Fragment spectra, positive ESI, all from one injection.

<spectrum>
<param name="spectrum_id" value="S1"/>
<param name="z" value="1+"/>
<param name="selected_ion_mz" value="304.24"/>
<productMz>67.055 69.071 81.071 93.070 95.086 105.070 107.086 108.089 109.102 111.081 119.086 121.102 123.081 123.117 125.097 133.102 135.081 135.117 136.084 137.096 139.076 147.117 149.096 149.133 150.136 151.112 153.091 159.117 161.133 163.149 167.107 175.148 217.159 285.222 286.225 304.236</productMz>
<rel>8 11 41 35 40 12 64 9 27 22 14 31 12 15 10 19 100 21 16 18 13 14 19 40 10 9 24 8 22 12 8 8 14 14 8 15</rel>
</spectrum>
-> By mass alone: 163.149 C12H19+, 161.133 C12H17+, 151.112 C10H15O+, 149.133 C11H17+, 149.096 C10H13O+, 137.096 C9H13O+, 135.081 C9H11O+, 125.097 C8H13O+, 123.117 C9H15+, 123.081 C8H11O+, 119.086 C9H11+, 111.081 C7H11O+, 109.102 C8H13+, 107.086 C8H11+, 105.070 C8H9+, 95.086 C7H11+, 93.070 C7H9+, 81.071 C6H9+, 69.071 C5H9+, 67.055 C5H7+. RT = 418 s

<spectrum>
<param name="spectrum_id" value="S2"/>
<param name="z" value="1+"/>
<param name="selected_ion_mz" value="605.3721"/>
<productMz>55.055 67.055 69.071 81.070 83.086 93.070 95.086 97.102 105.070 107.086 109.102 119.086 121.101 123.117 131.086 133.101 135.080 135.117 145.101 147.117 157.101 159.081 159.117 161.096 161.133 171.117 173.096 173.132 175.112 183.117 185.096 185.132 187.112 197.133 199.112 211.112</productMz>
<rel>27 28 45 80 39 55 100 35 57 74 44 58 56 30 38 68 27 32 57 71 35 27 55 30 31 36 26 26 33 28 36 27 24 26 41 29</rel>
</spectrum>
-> By mass alone: 173.132 C13H17+, 171.117 C13H15+, 161.133 C12H17+, 157.101 C12H13+, 131.086 C10H11+, 123.117 C9H15+, 119.086 C9H11+, 109.102 C8H13+, 107.086 C8H11+, 105.070 C8H9+, 97.102 C7H13+, 95.086 C7H11+, 93.070 C7H9+, 83.086 C6H11+, 81.070 C6H9+, 69.071 C5H9+. RT = 418 s

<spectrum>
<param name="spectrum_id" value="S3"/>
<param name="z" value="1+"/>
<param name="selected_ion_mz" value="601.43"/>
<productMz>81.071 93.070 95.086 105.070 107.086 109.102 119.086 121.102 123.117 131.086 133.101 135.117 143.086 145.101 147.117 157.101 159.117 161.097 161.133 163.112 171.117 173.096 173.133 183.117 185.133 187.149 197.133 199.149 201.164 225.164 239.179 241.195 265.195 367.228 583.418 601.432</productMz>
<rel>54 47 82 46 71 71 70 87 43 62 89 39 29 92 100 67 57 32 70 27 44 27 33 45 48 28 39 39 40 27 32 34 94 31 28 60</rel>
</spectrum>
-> By mass alone: 173.133 C13H17+, 171.117 C13H15+, 163.112 C11H15O+, 161.133 C12H17+, 157.101 C12H13+, 143.086 C11H11+, 131.086 C10H11+, 123.117 C9H15+, 119.086 C9H11+, 109.102 C8H13+, 107.086 C8H11+, 105.070 C8H9+, 95.086 C7H11+, 93.070 C7H9+, 81.071 C6H9+. RT = 418 s

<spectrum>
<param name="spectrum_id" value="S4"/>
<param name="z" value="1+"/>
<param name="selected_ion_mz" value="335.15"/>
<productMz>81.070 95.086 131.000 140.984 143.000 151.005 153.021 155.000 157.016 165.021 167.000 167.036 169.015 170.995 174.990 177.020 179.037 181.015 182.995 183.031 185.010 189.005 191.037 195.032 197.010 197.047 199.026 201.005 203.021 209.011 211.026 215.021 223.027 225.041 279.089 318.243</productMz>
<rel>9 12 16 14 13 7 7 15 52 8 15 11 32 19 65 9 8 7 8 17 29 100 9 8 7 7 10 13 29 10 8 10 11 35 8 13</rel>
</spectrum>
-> Reads as nickel adduct ion (NiC16H27N3O+). (p = 0.84). RT = 419 s

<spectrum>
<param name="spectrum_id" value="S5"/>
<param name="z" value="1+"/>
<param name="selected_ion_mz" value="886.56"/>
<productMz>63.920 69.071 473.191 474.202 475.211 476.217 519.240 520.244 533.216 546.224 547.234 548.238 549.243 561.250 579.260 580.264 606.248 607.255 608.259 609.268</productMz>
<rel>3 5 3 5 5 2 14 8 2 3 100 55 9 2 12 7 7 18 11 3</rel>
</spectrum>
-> Tentative composition C55H73N4O6+. The selected precursor is its M+1 isotope peak. (p = 0.68). RT = 419 s

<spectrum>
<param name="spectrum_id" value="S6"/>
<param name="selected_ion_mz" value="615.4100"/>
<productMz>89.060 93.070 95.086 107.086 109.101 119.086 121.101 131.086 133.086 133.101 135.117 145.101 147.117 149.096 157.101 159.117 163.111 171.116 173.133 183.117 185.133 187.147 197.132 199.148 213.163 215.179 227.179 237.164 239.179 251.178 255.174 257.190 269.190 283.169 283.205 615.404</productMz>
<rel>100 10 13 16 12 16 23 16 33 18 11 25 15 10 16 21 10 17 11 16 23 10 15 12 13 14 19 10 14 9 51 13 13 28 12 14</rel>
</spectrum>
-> By mass alone: 173.133 C13H17+, 171.116 C13H15+, 157.101 C12H13+, 149.096 C10H13O+, 131.086 C10H11+, 119.086 C9H11+, 109.101 C8H13+, 107.086 C8H11+, 95.086 C7H11+, 93.070 C7H9+, 89.060 C4H9O2+. RT = 420 s

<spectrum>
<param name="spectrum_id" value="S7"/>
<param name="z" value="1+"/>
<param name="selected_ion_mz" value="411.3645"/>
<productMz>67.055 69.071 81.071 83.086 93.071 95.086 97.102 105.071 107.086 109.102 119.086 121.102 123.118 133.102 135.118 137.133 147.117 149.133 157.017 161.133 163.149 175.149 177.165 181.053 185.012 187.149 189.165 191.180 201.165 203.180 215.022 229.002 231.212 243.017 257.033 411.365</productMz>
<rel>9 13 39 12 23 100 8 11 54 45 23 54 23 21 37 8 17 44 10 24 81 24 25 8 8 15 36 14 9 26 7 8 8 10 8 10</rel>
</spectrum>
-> By mass alone: 163.149 C12H19+, 161.133 C12H17+, 149.133 C11H17+, 137.133 C10H17+, 123.118 C9H15+, 119.086 C9H11+, 109.102 C8H13+, 107.086 C8H11+, 105.071 C8H9+. RT = 422 s

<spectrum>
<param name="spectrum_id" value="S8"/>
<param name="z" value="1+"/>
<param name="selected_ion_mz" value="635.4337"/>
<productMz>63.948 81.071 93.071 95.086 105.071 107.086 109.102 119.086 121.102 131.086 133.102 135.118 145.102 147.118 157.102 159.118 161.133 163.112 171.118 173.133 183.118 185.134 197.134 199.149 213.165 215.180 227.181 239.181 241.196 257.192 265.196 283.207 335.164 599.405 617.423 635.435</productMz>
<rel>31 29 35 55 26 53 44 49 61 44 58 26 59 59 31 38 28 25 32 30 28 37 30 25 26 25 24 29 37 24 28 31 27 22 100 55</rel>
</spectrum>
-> By mass alone: 173.133 C13H17+, 171.118 C13H15+, 163.112 C11H15O+, 161.133 C12H17+, 157.102 C12H13+, 131.086 C10H11+, 119.086 C9H11+, 107.086 C8H11+. RT = 422 s

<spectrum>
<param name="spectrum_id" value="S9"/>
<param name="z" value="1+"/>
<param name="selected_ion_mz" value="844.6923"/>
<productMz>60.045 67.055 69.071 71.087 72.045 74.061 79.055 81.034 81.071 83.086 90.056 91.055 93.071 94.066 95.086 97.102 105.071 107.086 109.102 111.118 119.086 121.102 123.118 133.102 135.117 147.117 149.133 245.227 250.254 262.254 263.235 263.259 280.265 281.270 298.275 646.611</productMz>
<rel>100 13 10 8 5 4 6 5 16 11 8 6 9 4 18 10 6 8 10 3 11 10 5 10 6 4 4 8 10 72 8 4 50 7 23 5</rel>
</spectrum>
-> By mass alone: 109.102 C8H13+. RT = 423 s

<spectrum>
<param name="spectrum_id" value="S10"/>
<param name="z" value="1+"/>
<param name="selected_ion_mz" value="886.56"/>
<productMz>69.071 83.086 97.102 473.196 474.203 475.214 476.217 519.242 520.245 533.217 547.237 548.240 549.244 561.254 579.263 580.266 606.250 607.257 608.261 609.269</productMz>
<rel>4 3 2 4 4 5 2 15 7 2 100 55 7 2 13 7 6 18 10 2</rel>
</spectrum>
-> Tentative composition C55H73N4O6+. The selected precursor is its M+1 isotope peak. (p = 0.72). RT = 423 s

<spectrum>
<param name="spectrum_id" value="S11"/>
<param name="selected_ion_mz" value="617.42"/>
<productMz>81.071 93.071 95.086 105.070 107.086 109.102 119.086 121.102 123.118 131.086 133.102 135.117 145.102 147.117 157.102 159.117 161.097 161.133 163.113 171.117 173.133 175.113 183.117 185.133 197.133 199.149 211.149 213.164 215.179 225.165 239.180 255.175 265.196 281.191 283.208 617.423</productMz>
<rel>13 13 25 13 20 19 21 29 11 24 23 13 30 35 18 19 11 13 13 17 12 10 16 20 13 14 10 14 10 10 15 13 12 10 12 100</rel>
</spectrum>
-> By mass alone: 173.133 C13H17+, 171.117 C13H15+, 163.113 C11H15O+, 161.133 C12H17+, 157.102 C12H13+, 131.086 C10H11+, 123.118 C9H15+, 119.086 C9H11+, 109.102 C8H13+, 107.086 C8H11+, 105.070 C8H9+, 95.086 C7H11+, 93.071 C7H9+, 81.071 C6H9+. RT = 423 s

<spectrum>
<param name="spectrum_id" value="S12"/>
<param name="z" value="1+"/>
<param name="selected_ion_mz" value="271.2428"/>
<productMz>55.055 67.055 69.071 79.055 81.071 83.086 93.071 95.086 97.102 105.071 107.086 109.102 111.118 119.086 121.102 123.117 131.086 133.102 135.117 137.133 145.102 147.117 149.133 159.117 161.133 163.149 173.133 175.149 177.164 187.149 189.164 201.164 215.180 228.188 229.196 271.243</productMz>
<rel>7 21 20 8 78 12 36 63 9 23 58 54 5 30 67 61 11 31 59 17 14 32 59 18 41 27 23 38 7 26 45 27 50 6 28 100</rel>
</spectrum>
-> By mass alone: 173.133 C13H17+, 163.149 C12H19+, 161.133 C12H17+, 149.133 C11H17+, 137.133 C10H17+, 131.086 C10H11+, 123.117 C9H15+, 119.086 C9H11+, 111.118 C8H15+, 109.102 C8H13+, 107.086 C8H11+, 105.071 C8H9+, 97.102 C7H13+, 95.086 C7H11+, 93.071 C7H9+, 81.071 C6H9+, 55.055 C4H7+. RT = 423 s

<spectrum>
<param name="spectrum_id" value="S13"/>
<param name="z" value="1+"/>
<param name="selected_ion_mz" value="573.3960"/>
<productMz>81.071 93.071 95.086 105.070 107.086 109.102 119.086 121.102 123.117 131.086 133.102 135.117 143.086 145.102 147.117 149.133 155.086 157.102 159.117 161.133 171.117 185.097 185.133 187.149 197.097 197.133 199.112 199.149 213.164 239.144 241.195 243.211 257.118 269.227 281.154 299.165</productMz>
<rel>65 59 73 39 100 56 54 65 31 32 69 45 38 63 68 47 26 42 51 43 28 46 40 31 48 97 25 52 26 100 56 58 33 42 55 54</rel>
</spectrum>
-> By mass alone: 171.117 C13H15+, 161.133 C12H17+, 157.102 C12H13+, 155.086 C12H11+, 149.133 C11H17+, 143.086 C11H11+, 131.086 C10H11+, 123.117 C9H15+, 119.086 C9H11+, 109.102 C8H13+, 107.086 C8H11+, 105.070 C8H9+, 95.086 C7H11+, 93.071 C7H9+, 81.071 C6H9+. RT = 423 s

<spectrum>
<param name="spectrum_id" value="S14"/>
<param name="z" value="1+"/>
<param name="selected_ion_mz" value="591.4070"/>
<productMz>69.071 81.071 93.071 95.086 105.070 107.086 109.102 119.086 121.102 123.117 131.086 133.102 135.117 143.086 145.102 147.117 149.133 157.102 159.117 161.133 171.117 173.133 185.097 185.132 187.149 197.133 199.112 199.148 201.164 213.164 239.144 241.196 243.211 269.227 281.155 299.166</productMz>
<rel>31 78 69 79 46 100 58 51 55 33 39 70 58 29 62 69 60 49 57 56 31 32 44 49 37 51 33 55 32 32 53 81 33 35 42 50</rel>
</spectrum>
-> By mass alone: 173.133 C13H17+, 171.117 C13H15+, 161.133 C12H17+, 157.102 C12H13+, 149.133 C11H17+, 143.086 C11H11+, 131.086 C10H11+, 123.117 C9H15+, 119.086 C9H11+, 109.102 C8H13+, 107.086 C8H11+, 105.070 C8H9+, 95.086 C7H11+, 93.071 C7H9+, 69.071 C5H9+. RT = 424 s

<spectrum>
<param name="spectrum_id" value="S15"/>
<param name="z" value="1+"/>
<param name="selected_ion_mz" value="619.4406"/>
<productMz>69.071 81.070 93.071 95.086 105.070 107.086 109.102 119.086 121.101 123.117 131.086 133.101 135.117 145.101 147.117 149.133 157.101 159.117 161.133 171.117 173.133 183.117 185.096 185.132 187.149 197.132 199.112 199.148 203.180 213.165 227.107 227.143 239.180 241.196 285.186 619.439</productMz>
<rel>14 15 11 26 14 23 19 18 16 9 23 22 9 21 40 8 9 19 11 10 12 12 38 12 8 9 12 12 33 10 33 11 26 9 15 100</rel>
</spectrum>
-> By mass alone: 173.133 C13H17+, 171.117 C13H15+, 161.133 C12H17+, 157.101 C12H13+, 149.133 C11H17+, 131.086 C10H11+, 123.117 C9H15+, 119.086 C9H11+, 109.102 C8H13+, 107.086 C8H11+, 105.070 C8H9+, 95.086 C7H11+, 81.070 C6H9+, 69.071 C5H9+. RT = 424 s

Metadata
Species: Euphorbiaceae
MS platform: Q-Exactive Plus
Study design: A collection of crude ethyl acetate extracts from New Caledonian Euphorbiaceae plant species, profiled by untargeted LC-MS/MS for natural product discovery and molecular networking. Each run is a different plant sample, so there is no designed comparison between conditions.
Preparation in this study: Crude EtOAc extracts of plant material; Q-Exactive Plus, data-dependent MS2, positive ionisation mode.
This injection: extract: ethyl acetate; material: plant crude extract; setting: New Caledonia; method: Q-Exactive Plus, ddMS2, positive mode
Dataset: New Caledonian Euphorbiaceae part1
